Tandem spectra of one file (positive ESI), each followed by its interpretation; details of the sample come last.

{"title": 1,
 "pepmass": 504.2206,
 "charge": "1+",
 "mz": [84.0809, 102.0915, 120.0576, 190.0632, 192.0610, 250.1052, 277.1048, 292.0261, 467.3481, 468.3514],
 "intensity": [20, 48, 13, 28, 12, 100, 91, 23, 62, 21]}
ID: By mass alone: 102.0915 C5H12NO+, 84.0809 C5H10N+. Often a marker: 84.0809 (lysine or pipecolate immonium); isomers are possible. Retention time: 2.9 min.

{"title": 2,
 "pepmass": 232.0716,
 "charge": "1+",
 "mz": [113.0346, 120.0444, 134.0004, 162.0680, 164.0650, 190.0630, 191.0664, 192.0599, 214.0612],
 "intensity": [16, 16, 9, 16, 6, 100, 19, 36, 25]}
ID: Ion C11H10N3O3+, likely [M+H]+ of C11H9N3O3; structure open. Retention time: 3.0 min.

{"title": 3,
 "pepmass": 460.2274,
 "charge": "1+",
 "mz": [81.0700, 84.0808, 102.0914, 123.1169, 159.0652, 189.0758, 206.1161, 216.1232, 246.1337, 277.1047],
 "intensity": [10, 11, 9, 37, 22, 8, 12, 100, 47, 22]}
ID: By mass alone: 159.0652 C7H11O4+, 123.1169 C9H15+, 102.0914 C5H12NO+, 84.0808 C5H10N+, 81.0700 C6H9+. Retention time: 2.9 min.

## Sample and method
Organism: Alternaria
Instrument: Q Exactive
Material: fungal culture extract
Extract: ethyl acetate
Time: 3 weeks
Method: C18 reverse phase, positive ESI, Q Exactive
Data set: Chemical and Genetic Fungal Diversity
Tags: LCMS, ALTERNARIA
Repository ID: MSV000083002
